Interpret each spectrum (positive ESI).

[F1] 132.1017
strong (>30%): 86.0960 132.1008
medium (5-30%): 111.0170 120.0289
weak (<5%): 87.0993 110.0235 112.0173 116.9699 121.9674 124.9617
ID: Ion C6H14NO2+, likely [M+H]+ of C6H13NO2; structure open. Likely class: Carboxylic acids and derivatives. A better scan would help confirm this. (p = 0.93). It comes off at 9.1 min.
Peaks: 86.0960 = C5H12N+ (loss of CH2O2); 132.1008 = precursor
Chance of each structure for C6H13NO2 [M+H]+: Leucine, CC(C)CC(N)C(=O)O: 0.39; Isoleucine, CCC(C)C(N)C(=O)O: 0.11; none of these: 0.50

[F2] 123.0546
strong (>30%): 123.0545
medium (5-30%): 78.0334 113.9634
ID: Tentative composition C6H7N2O+. A better scan would help confirm this. It comes off at 9.4 min.

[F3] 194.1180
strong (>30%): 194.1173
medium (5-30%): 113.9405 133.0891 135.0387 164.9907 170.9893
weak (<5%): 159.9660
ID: Tentative composition C11H16NO2+. A better scan would help confirm this. It comes off at 8.8 min.

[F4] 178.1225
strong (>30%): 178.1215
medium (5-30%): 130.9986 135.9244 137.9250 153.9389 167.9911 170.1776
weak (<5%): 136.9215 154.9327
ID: The ion is C11H16NO+. A better scan would help confirm this. It comes off at 9.4 min.

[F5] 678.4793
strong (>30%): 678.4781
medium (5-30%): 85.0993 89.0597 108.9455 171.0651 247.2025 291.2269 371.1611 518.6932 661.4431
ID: Tentative composition C35H68NO11+. It comes off at 9.2 min.

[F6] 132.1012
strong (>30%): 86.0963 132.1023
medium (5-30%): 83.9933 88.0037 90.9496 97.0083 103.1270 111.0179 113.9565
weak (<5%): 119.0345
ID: Ion C6H14NO2+, likely [M+H]+ of C6H13NO2; structure open. Likely class: Carboxylic acids and derivatives. A better scan would help confirm this. (p = 0.91). It comes off at 9.0 min.
Peaks: 86.0963 = C5H12N+ (loss of CH2O2); 132.1023 = precursor
Chance of each structure for C6H13NO2 [M+H]+: Leucine, CC(C)CC(N)C(=O)O: 0.42; Isoleucine, CCC(C)C(N)C(=O)O: 0.08; none of these: 0.50

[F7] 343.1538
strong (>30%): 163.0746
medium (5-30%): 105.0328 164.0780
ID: Tentatively Di(propylene glycol) dibenzoate, CC(COCC(C)OC(=O)c1ccccc1)OC(=O)c1ccccc1 (C20H22O5, [M+H]+). Likely class: Benzene and substituted derivatives. (p = 0.61). It comes off at 8.7 min.
Peaks: 105.0328 = C7H5O+; 163.0746 = C10H11O2+
Chance of each structure for C20H22O5 [M+H]+: Di(propylene glycol) dibenzoate, CC(COCC(C)OC(=O)c1ccccc1)OC(=O)c1ccccc1: 0.61; 2-(2-benzoyloxypropoxy)propyl benzoate, CC(COC(=O)c1ccccc1)OCC(C)OC(=O)c1ccccc1: 0.11; 3-(3-benzoyloxypropoxy)propyl benzoate, O=C(OCCCOCCCOC(=O)c1ccccc1)c1ccccc1: 0.10; 2-(1-benzoyloxypropan-2-yloxy)propyl benzoate, CC(COC(=O)c1ccccc1)OC(C)COC(=O)c1ccccc1: 0.09; none of these: 0.09

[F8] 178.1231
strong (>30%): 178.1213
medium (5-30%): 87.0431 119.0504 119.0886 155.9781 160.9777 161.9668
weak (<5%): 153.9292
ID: Tentative composition C11H16NO+. A better scan would help confirm this. It comes off at 8.6 min.

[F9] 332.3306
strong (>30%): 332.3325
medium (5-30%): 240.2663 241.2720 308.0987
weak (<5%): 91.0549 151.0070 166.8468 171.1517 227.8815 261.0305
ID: The ion is C23H42N+. It comes off at 9.1 min.

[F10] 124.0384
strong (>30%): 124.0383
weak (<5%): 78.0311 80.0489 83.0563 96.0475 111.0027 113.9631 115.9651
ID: The ion is C6H6NO2+. A better scan would help confirm this. It comes off at 8.8 min.

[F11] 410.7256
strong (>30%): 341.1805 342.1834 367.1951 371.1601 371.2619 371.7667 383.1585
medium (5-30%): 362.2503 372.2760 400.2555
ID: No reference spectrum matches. Formula: undetermined. It comes off at 9.3 min.

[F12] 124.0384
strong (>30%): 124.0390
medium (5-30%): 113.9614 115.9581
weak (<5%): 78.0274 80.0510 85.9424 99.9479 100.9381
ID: The ion is C6H6NO2+. A better scan would help confirm this. It comes off at 8.9 min.

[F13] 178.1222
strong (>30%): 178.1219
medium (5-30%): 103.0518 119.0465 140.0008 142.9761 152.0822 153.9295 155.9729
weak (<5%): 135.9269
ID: Tentative composition C11H16NO+. It comes off at 8.5 min.

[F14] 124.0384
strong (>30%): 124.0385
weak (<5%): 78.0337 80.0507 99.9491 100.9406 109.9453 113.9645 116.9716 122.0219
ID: Tentative composition C6H6NO2+. A better scan would help confirm this. It comes off at 9.4 min.

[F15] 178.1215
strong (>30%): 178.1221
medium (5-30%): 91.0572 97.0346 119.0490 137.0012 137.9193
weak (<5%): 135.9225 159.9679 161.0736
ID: Tentative composition C11H16NO+. It comes off at 8.6 min.

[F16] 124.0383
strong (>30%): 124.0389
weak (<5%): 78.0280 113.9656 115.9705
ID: Tentative composition C6H6NO2+. A better scan would help confirm this. It comes off at 9.4 min.

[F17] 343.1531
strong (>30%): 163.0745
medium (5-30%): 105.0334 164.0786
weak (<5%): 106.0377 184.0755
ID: Tentatively Di(propylene glycol) dibenzoate, CC(COCC(C)OC(=O)c1ccccc1)OC(=O)c1ccccc1 (C20H22O5, [M+H]+). (p = 0.61). It comes off at 8.7 min.
Peaks: 105.0334 = C7H5O+; 163.0745 = C10H11O2+
Chance of each structure for C20H22O5 [M+H]+: Di(propylene glycol) dibenzoate, CC(COCC(C)OC(=O)c1ccccc1)OC(=O)c1ccccc1: 0.61; 2-(2-benzoyloxypropoxy)propyl benzoate, CC(COC(=O)c1ccccc1)OCC(C)OC(=O)c1ccccc1: 0.11; 3-(3-benzoyloxypropoxy)propyl benzoate, O=C(OCCCOCCCOC(=O)c1ccccc1)c1ccccc1: 0.10; 2-(1-benzoyloxypropan-2-yloxy)propyl benzoate, CC(COC(=O)c1ccccc1)OC(C)COC(=O)c1ccccc1: 0.09; none of these: 0.09

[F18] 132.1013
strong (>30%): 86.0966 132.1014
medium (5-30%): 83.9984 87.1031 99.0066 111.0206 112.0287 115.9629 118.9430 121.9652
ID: [M+H]+ of C6H13NO2; a weak lead is Leucine, CC(C)CC(N)C(=O)O or something close to it. Likely class: Carboxylic acids and derivatives. A better scan would help confirm this. (p = 0.52). It comes off at 8.8 min.
Peaks: 86.0966 = C5H12N+ (loss of CH2O2); 132.1014 = precursor
Chance of each structure for C6H13NO2 [M+H]+: Leucine, CC(C)CC(N)C(=O)O: 0.52; Isoleucine, CCC(C)C(N)C(=O)O: 0.06; none of these: 0.42

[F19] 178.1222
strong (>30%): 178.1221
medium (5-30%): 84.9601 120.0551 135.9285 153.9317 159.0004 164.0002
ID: Tentative composition C11H16NO+. It comes off at 9.4 min.

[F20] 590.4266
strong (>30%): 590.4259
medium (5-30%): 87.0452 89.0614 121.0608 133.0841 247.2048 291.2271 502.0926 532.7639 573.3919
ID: Ion C31H60NO9+, likely [M+NH4]+ of C31H56O9; structure open. It comes off at 9.3 min.

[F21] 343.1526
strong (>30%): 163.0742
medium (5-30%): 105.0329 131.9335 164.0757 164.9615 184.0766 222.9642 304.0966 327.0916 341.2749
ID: Tentatively Di(propylene glycol) dibenzoate, CC(COCC(C)OC(=O)c1ccccc1)OC(=O)c1ccccc1 (C20H22O5, [M+H]+). A better scan would help confirm this. (p = 0.54). It comes off at 8.5 min.
Peaks: 105.0329 = C7H5O+; 163.0742 = C10H11O2+
Chance of each structure for C20H22O5 [M+H]+: Di(propylene glycol) dibenzoate, CC(COCC(C)OC(=O)c1ccccc1)OC(=O)c1ccccc1: 0.54; 3-(3-benzoyloxypropoxy)propyl benzoate, O=C(OCCCOCCCOC(=O)c1ccccc1)c1ccccc1: 0.04; 2-(2-benzoyloxypropoxy)propyl benzoate, CC(COC(=O)c1ccccc1)OCC(C)OC(=O)c1ccccc1: 0.03; none of these: 0.39

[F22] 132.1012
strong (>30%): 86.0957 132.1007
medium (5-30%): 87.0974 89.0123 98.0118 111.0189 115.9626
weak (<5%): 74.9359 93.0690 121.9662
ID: [M+H]+ of C6H13NO2; a weak lead is Leucine, CC(C)CC(N)C(=O)O or something close to it. Likely class: Carboxylic acids and derivatives. A better scan would help confirm this. (p = 0.59). It comes off at 9.0 min.
Peaks: 86.0957 = C5H12N+ (loss of CH2O2); 132.1007 = precursor
Chance of each structure for C6H13NO2 [M+H]+: Leucine, CC(C)CC(N)C(=O)O: 0.59; Isoleucine, CCC(C)C(N)C(=O)O: 0.05; none of these: 0.36

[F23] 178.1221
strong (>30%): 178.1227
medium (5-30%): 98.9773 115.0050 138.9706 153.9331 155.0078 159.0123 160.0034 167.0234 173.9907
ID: Tentative composition C11H16NO+. A better scan would help confirm this. It comes off at 8.4 min.

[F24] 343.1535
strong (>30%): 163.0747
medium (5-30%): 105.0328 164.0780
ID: Tentatively Di(propylene glycol) dibenzoate, CC(COCC(C)OC(=O)c1ccccc1)OC(=O)c1ccccc1 (C20H22O5, [M+H]+). Likely class: Benzene and substituted derivatives. (p = 0.61). It comes off at 8.7 min.
Peaks: 105.0328 = C7H5O+; 163.0747 = C10H11O2+
Chance of each structure for C20H22O5 [M+H]+: Di(propylene glycol) dibenzoate, CC(COCC(C)OC(=O)c1ccccc1)OC(=O)c1ccccc1: 0.61; 2-(2-benzoyloxypropoxy)propyl benzoate, CC(COC(=O)c1ccccc1)OCC(C)OC(=O)c1ccccc1: 0.11; 3-(3-benzoyloxypropoxy)propyl benzoate, O=C(OCCCOCCCOC(=O)c1ccccc1)c1ccccc1: 0.10; 2-(1-benzoyloxypropan-2-yloxy)propyl benzoate, CC(COC(=O)c1ccccc1)OC(C)COC(=O)c1ccccc1: 0.09; none of these: 0.09

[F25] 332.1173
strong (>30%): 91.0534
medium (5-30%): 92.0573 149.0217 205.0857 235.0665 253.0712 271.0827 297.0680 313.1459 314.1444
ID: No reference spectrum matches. Formula: undetermined. It comes off at 8.9 min.

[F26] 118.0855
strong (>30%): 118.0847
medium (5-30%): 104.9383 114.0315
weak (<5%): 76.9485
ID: Tentative composition C5H12NO2+. It comes off at 9.1 min.

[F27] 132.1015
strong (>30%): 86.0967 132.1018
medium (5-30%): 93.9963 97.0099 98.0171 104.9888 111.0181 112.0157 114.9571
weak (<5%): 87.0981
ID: [M+H]+ of C6H13NO2; a weak lead is Leucine, CC(C)CC(N)C(=O)O or something close to it. Likely class: Carboxylic acids and derivatives. A better scan would help confirm this. (p = 0.67). It comes off at 8.8 min.
Peaks: 86.0967 = C5H12N+ (loss of CH2O2); 132.1018 = precursor
Chance of each structure for C6H13NO2 [M+H]+: Leucine, CC(C)CC(N)C(=O)O: 0.67; Isoleucine, CCC(C)C(N)C(=O)O: 0.04; none of these: 0.29

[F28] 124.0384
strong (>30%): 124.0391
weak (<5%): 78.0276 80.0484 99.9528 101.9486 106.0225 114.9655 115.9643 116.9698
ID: Ion C6H6NO2+, likely [M+H]+ of C6H5NO2; structure open. It comes off at 9.4 min.

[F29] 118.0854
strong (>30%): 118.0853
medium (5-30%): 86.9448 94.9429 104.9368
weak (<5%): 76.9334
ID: Tentative composition C5H12NO2+. It comes off at 9.1 min.

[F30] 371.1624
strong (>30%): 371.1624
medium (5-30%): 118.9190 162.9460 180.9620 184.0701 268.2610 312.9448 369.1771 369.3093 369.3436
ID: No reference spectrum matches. Formula: undetermined. It comes off at 9.1 min.

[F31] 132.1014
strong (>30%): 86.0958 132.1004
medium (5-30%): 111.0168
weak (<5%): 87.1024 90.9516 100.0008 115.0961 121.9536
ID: [M+H]+ of C6H13NO2; a weak lead is Leucine, CC(C)CC(N)C(=O)O or something close to it. A better scan would help confirm this. (p = 0.59). It comes off at 9.0 min.
Peaks: 86.0958 = C5H12N+ (loss of CH2O2); 132.1004 = precursor
Chance of each structure for C6H13NO2 [M+H]+: Leucine, CC(C)CC(N)C(=O)O: 0.59; Isoleucine, CCC(C)C(N)C(=O)O: 0.05; none of these: 0.36

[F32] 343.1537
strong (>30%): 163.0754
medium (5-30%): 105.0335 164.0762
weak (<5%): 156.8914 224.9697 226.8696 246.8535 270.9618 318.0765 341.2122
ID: Tentatively Di(propylene glycol) dibenzoate, CC(COCC(C)OC(=O)c1ccccc1)OC(=O)c1ccccc1 (C20H22O5, [M+H]+). A better scan would help confirm this. (p = 0.55). It comes off at 8.5 min.
Peaks: 105.0335 = C7H5O+; 163.0754 = C10H11O2+
Chance of each structure for C20H22O5 [M+H]+: Di(propylene glycol) dibenzoate, CC(COCC(C)OC(=O)c1ccccc1)OC(=O)c1ccccc1: 0.55; 3-(3-benzoyloxypropoxy)propyl benzoate, O=C(OCCCOCCCOC(=O)c1ccccc1)c1ccccc1: 0.04; 2-(2-benzoyloxypropoxy)propyl benzoate, CC(COC(=O)c1ccccc1)OCC(C)OC(=O)c1ccccc1: 0.03; none of these: 0.38

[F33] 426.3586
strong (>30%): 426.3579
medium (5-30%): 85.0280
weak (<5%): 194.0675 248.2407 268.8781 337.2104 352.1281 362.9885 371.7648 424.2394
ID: The ion is C25H48NO4+. A better scan would help confirm this. It comes off at 9.0 min.

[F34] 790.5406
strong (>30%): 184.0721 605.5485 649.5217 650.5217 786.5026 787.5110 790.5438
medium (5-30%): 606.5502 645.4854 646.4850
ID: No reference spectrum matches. Formula: undetermined. Mass differences fit C2H8NO4P to 649.5217. It comes off at 8.6 min.

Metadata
Source: Mus musculus
Mass spectrometer: maXis
Health: autism spectrum disorder model
Title: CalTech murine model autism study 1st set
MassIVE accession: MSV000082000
